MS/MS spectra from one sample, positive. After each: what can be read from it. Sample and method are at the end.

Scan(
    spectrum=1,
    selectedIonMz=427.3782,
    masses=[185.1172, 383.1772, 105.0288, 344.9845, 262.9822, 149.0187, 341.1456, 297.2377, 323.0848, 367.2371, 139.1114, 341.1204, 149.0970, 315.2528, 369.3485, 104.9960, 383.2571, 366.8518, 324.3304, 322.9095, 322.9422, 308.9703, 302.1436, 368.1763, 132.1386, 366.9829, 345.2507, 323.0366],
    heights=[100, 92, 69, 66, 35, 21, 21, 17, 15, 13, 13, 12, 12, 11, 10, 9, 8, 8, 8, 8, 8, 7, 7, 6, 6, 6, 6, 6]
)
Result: Ion formula C26H51O4+; adduct and structure open. A better scan would help confirm this. Retention 718 s.

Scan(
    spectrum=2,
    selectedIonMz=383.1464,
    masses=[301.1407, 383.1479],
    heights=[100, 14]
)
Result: Formula candidates: C20H24NaO6+, score 0.14. Retention 707 s.

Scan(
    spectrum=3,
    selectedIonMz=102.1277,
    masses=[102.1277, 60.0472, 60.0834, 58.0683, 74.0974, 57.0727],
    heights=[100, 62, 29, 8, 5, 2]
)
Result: Tentative composition C6H16N+. Retention 707 s.

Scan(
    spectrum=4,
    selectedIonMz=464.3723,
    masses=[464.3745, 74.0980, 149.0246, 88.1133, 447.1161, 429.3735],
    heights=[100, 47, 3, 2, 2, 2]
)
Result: Tentative composition C28H50NO4+. A better scan would help confirm this. Retention 751 s.

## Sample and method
Run type: pooled QC
Project: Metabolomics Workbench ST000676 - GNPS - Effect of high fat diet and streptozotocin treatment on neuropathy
